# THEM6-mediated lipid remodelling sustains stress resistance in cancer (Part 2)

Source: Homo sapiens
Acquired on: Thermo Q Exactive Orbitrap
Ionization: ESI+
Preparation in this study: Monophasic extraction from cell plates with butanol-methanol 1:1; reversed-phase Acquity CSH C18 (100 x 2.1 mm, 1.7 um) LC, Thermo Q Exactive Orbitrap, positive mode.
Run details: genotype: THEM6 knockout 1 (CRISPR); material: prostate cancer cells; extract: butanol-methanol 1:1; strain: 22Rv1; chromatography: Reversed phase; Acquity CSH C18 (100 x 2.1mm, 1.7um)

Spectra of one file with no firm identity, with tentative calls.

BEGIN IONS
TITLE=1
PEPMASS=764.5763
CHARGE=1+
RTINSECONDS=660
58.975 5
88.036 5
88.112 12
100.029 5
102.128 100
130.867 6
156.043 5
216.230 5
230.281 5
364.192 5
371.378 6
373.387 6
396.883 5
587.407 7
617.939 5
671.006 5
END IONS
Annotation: Fragments with one fitting formula: 102.128 C6H16N+, 88.112 C5H14N+.

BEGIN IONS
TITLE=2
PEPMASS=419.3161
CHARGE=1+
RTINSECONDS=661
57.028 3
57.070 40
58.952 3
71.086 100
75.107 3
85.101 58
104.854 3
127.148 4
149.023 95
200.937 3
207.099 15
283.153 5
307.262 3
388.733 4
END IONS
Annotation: Ranked ion formulas (unconfirmed): C26H43O4+, score 0.86. The first would be C26H42O4 as [M+H]+. Under C26H43O4+: fragments: 149.023 C8H5O3+, 127.148 C9H19+, 85.101 C6H13+, 71.086 C5H11+, 57.070 C4H9+. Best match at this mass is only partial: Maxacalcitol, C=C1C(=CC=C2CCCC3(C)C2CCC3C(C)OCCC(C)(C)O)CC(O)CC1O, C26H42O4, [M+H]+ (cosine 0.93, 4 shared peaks).

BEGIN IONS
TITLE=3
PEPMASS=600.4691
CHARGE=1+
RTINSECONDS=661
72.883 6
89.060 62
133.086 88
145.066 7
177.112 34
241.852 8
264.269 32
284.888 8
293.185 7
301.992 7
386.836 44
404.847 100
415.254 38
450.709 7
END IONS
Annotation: Composition C30H66NO10+; not identified further. Class: Organooxygen compounds. Confidence 1.00.
Peak formulas, by exact mass: 89.060: C4H9O2+; 133.086: C6H13O3+; 177.112: C8H17O4+; 264.269: C18H34N+; 415.254: C18H39O10+

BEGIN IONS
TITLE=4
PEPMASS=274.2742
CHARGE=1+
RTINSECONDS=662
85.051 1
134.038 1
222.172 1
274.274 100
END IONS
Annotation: Best ion formula, uncertain: C16H36NO2+.

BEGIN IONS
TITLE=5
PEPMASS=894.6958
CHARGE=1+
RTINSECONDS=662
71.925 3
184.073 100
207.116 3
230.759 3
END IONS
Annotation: Likely formula C52H96NO8P ([M+H]+, ion C52H97NO8P+). Confidence 0.87.
Peak formulas, by exact mass: 184.073: C5H15NO4P+

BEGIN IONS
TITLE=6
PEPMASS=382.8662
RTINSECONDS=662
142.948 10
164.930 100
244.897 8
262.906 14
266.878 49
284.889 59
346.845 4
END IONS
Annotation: Likely inorganic or metal-containing ion. Confidence 0.80.

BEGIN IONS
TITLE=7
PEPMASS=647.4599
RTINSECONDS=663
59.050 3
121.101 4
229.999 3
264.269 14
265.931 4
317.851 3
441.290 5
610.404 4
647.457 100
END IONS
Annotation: Composition C42H64O3P+; not identified further. This scan alone may not settle the call.

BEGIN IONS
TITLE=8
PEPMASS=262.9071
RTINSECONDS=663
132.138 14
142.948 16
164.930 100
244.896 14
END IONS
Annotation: Likely inorganic or metal-containing ion. Confidence 0.80.

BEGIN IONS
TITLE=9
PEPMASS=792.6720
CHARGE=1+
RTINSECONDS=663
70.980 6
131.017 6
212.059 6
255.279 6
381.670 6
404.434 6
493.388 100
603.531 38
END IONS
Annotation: A weak lead: HexCer 42:2;O2, C48H91NO8, [M+H-H2O]+. This ion alone may not settle the call. Confidence 0.51.
Peak formulas, by exact mass: 493.388: C30H53O5+

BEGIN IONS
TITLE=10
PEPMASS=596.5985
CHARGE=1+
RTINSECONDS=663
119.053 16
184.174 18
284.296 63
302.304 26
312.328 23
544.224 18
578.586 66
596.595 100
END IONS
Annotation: Probably Cer 38:0;O2, C38H77NO3, as [M+H]+. Confidence 0.73.
Peak formulas, by exact mass: 284.296: C18H38NO+; 578.586: C38H76NO2+; 596.595: C38H78NO3+ precursor

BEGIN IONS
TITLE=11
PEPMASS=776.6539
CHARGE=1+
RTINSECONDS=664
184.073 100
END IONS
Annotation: Likely formula C44H90NO7P ([M+H]+, ion C44H91NO7P+). Confidence 0.90.
Peak formulas, by exact mass: 184.073: C5H15NO4P+

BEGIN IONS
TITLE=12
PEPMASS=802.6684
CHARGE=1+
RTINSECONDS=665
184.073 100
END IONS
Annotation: Probably PC O-38:1, C46H92NO7P, as [M+H]+. Confidence 0.89.
Peak formulas, by exact mass: 184.073: C5H15NO4P+

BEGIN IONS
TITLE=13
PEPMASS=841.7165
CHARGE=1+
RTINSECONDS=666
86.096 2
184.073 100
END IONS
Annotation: Likely formula C49H97N2O6P ([M+H]+, ion C49H98N2O6P+). Confidence 0.72.
Peak formulas, by exact mass: 184.073: C5H15NO4P+

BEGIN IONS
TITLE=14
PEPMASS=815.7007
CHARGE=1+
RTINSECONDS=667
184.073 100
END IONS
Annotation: Likely formula C47H95N2O6P ([M+H]+, ion C47H96N2O6P+). Confidence 0.88.
Peak formulas, by exact mass: 184.073: C5H15NO4P+

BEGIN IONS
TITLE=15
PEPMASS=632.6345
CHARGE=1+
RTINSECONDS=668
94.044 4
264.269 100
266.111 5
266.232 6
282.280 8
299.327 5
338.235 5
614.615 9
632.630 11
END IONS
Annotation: Composition C42H82NO2+; not identified further. This scan alone may not settle the call. Confidence 0.95.
Peak formulas, by exact mass: 264.269: C18H34N+; 282.280: C18H36NO+; 632.630: C42H82NO2+ precursor

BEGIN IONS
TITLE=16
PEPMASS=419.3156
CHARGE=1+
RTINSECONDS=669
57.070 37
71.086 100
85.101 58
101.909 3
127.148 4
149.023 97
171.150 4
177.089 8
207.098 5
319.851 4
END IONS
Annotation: Ranked ion formulas (unconfirmed): C26H43O4+, score 0.88. The first would be C26H42O4 as [M+H]+. Under C26H43O4+: peaks explained: 149.023 C8H5O3+, 85.101 C6H13+, 71.086 C5H11+, 57.070 C4H9+. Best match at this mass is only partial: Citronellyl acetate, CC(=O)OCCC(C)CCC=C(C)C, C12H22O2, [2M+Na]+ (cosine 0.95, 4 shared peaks).

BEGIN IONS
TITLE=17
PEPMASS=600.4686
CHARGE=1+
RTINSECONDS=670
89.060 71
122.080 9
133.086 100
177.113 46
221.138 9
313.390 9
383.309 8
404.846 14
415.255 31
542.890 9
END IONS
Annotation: [M+NH4]+ of C30H62O10; probably Polidocanol, CCCCCCCCCCCCOCCOCCOCCOCCOCCOCCOCCOCCOCCO or a near isomer. Class: Organooxygen compounds. Confidence 0.71.
Possible structures for C30H62O10 [M+NH4]+ (probability): Polidocanol, CCCCCCCCCCCCOCCOCCOCCOCCOCCOCCOCCOCCOCCO: 0.71; none of these: 0.29
Peak formulas, by exact mass: 89.060: C4H9O2+; 133.086: C6H13O3+; 177.113: C8H17O4+; 221.138: C10H21O5+; 415.255: C18H39O10+

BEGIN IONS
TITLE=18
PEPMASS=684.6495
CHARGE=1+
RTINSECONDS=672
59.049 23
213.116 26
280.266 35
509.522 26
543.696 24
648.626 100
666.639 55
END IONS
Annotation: Likely formula C42H85NO5 ([M+H]+, ion C42H86NO5+). Confidence 0.80.
Peak formulas, by exact mass: 59.049: C3H7O+; 648.626: C42H82NO3+; 666.639: C42H84NO4+

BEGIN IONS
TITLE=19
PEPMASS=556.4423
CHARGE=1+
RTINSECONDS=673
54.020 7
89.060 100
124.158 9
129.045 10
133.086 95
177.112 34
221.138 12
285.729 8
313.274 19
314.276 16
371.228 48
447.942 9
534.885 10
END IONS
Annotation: [M+NH4]+ of C28H58O9; probably Octaethylene glycol monododecyl ether, CCCCCCCCCCCCOCCOCCOCCOCCOCCOCCOCCOCCO or a near isomer. Confidence 0.73.
Possible structures for C28H58O9 [M+NH4]+ (probability): Octaethylene glycol monododecyl ether, CCCCCCCCCCCCOCCOCCOCCOCCOCCOCCOCCOCCO: 0.73; none of these: 0.27
Peak formulas, by exact mass: 89.060: C4H9O2+; 133.086: C6H13O3+; 177.112: C8H17O4+; 221.138: C10H21O5+; 371.228: C16H35O9+

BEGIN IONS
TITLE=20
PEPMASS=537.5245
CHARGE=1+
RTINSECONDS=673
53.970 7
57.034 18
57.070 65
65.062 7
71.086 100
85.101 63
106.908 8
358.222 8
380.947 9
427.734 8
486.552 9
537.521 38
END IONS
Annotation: Best ion formula, uncertain: C35H69O3+. Confidence 0.60.
Peak formulas, by exact mass: 57.034: C3H5O+; 57.070: C4H9+; 71.086: C5H11+; 85.101: C6H13+; 537.521: C35H69O3+ precursor

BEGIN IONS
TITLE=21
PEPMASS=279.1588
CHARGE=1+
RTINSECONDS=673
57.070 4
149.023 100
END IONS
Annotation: [M+H]+ of C16H22O4; a weak lead is Dibutyl phthalate, CCCCOC(=O)c1ccccc1C(=O)OCCCC or something close to it. Confidence 0.52.
Possible structures for C16H22O4 [M+H]+ (probability): Dibutyl phthalate, CCCCOC(=O)c1ccccc1C(=O)OCCCC: 0.47; Octyl hydrogen phthalate, CCCCCCCCOC(=O)c1ccccc1C(=O)O: 0.10; Diisobutyl phthalate, CC(C)COC(=O)c1ccccc1C(=O)OCC(C)C: 0.06; Butyl isobutyl phthalate, CCCCOC(=O)c1ccccc1C(=O)OCC(C)C: 0.05; none of these: 0.32
Peak formulas, by exact mass: 149.023: C8H5O3+

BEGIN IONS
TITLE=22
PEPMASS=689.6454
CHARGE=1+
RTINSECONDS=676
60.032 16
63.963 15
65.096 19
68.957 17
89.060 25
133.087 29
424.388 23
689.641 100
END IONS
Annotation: Best ion formula, uncertain: C45H85O4+. This scan alone may not settle the call.
